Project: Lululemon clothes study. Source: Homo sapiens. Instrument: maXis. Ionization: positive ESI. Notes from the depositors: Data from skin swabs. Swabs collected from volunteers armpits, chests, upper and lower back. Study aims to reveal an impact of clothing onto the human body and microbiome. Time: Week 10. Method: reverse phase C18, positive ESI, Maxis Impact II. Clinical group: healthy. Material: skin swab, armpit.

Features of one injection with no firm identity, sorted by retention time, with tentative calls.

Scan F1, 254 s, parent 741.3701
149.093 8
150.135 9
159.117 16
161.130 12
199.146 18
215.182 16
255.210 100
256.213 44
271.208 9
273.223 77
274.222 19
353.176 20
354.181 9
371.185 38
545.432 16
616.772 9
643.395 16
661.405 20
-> Likely formula C19H30O5S ([2M+H]+, ion C38H61O10S2+). Class: Steroids and steroid derivatives. Another ion of the same compound would help confirm this. Confidence 0.83.

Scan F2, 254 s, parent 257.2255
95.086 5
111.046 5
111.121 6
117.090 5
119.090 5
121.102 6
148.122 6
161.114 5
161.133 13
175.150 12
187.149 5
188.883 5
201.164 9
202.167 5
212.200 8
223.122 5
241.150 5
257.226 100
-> Best ion formula, uncertain: C19H29+.

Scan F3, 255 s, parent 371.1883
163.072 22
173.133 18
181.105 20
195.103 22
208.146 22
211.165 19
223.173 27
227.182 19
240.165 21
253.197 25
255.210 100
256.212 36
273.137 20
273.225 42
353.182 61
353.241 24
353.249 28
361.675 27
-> Ion formula C19H31O5S+; adduct and structure open. Some main peaks are unassigned, so the spectrum may be mixed.

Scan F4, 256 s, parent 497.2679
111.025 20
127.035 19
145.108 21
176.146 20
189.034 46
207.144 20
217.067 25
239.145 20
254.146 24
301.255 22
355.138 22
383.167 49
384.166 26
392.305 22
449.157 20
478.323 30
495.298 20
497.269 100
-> [M+H]+ of C25H40N2O6S; a weak lead is LTD4, CCCCCC=CCC=CC=CC=CC(SCC(N)C(=O)NCC(=O)O)C(O)CCCC(=O)O or something close to it. This scan alone may not settle the call. Confidence 0.51.
Ranked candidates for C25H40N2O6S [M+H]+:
0.51 LTD4, CCCCCC=CCC=CC=CC=CC(SCC(N)C(=O)NCC(=O)O)C(O)CCCC(=O)O
0.06 14,15-LTD4 (LMFA03020032), CCCCCC(O)C(C=CC=CC=CCC=CCCCC(=O)O)SCC(N)C(=O)NCC(=O)O
0.43 not listed

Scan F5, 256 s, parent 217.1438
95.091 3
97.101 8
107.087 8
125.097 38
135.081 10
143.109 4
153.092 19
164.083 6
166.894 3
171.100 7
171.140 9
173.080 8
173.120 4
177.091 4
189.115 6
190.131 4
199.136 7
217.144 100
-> Likely formula C11H20O4 ([M+H]+, ion C11H21O4+). Confidence 0.74.
Ranked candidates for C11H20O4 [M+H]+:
0.10 azelaic acid monoethyl ester, CCOC(=O)CCCCCCCC(=O)O
0.90 not listed

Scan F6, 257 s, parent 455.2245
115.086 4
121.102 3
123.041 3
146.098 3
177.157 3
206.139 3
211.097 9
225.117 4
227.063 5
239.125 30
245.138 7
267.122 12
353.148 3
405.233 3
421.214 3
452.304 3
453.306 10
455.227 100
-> Best ion formula, uncertain: C21H36NaO9+.

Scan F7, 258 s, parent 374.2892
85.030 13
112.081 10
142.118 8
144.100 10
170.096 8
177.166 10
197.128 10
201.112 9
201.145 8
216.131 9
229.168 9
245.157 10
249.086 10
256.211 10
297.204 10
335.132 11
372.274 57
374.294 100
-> Candidate ion formulas, none certain: C20H40NO5+ 0.41. By mass alone: 85.030 C4H5O2+.

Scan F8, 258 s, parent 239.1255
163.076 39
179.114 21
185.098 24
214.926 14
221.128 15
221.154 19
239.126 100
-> Best ion formula, uncertain: C13H19O4+. This scan alone may not settle the call.

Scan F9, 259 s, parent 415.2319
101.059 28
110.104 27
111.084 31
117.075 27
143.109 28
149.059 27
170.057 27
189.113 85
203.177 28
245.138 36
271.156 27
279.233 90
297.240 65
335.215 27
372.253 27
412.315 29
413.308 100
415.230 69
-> Ion formula C21H35O8+; adduct and structure open. This scan alone may not settle the call.

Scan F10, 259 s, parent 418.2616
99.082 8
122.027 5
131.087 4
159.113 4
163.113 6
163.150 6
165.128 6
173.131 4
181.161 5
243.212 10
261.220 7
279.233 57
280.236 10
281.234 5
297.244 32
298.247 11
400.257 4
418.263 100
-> Best ion formula, uncertain: C21H40NO5S+. Confidence 0.55.

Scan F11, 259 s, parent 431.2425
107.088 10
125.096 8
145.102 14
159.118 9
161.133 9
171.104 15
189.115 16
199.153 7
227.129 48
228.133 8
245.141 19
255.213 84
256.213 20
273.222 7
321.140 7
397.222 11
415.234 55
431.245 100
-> Best ion formula, uncertain: C25H35O6+. Confidence 0.58.

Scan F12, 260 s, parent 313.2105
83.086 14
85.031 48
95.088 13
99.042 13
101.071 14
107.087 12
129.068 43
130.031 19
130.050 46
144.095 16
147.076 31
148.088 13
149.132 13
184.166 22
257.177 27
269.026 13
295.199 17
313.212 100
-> Likely formula C16H28N2O4 ([M+H]+, ion C16H29N2O4+). Class: Carboxylic acids and derivatives. Confidence 0.80.

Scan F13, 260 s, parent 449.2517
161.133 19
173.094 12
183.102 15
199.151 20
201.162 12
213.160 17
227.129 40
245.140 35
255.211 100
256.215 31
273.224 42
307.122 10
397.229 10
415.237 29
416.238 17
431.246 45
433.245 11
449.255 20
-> Best ion formula, uncertain: C25H37O7+. Confidence 0.87.

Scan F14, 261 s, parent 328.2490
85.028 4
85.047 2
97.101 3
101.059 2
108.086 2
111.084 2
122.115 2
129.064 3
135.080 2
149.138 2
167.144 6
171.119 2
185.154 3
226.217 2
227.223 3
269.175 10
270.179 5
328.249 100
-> Best ion formula, uncertain: C18H34NO4+. Confidence 0.58.

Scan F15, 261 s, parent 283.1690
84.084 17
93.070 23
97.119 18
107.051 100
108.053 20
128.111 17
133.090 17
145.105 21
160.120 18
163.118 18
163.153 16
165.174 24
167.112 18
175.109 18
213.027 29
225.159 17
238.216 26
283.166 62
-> Ion formula C19H23O2+; adduct and structure open. This scan alone may not settle the call. Some main peaks are unassigned, so the spectrum may be mixed.

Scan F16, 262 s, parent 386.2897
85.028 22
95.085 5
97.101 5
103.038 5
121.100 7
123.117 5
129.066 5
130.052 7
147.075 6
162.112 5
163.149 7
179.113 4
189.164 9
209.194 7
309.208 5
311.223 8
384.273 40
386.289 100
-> Best ion formula, uncertain: C21H40NO5+. Class: Fatty Acyls. Confidence 0.63.

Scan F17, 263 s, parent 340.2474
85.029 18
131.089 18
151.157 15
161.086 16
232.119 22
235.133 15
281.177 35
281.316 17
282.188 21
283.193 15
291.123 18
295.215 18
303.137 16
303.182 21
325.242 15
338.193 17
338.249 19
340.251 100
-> Best ion formula, uncertain: C19H34NO4+. Some main peaks are unassigned, so the spectrum may be mixed.

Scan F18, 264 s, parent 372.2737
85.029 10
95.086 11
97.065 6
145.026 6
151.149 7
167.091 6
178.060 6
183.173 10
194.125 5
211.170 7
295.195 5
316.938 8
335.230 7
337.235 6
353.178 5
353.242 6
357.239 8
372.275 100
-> Best ion formula, uncertain: C20H38NO5+.

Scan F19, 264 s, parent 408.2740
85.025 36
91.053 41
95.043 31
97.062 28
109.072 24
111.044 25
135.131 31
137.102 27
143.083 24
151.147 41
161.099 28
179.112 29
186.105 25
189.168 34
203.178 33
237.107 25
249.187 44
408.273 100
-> Best ion formula, uncertain: C23H38NO5+. Some main peaks are unassigned, so the spectrum may be mixed.

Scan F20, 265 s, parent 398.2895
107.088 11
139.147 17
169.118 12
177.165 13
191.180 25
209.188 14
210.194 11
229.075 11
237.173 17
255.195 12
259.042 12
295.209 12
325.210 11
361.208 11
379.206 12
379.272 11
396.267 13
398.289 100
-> Best ion formula, uncertain: C22H40NO5+.

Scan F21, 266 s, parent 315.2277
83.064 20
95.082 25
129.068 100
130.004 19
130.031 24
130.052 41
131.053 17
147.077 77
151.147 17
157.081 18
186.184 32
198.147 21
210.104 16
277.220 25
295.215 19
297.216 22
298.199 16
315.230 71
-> Likely formula C16H30N2O4 ([M+H]+, ion C16H31N2O4+). Class: Carboxylic acids and derivatives. Confidence 0.84.
Ranked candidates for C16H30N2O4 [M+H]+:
0.29 5-amino-5-oxo-2-(undecanoylamino)pentanoic acid, CCCCCCCCCCC(=O)NC(CCC(N)=O)C(=O)O
0.03 5-amino-5-oxo-4-(undecanoylamino)pentanoic acid, CCCCCCCCCCC(=O)NC(CCC(=O)O)C(N)=O
0.68 not listed

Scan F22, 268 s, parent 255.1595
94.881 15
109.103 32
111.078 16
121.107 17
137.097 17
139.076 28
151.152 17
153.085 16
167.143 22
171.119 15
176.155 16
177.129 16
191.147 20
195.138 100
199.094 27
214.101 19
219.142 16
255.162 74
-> Best ion formula, uncertain: C14H23O4+.

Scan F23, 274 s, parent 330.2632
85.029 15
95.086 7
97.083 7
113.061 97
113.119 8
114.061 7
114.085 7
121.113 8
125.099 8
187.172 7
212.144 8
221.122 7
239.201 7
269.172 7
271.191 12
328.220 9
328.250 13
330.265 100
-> Best ion formula, uncertain: C18H36NO4+. Confidence 0.81.

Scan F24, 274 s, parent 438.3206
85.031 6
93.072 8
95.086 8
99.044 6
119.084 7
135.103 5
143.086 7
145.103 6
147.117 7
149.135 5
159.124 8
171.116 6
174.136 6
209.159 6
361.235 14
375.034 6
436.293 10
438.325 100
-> Best ion formula, uncertain: C25H44NO5+.

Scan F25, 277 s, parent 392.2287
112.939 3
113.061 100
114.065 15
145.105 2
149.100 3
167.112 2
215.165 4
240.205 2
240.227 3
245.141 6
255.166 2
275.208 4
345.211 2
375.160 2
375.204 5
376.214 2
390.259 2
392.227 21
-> Not annotated.
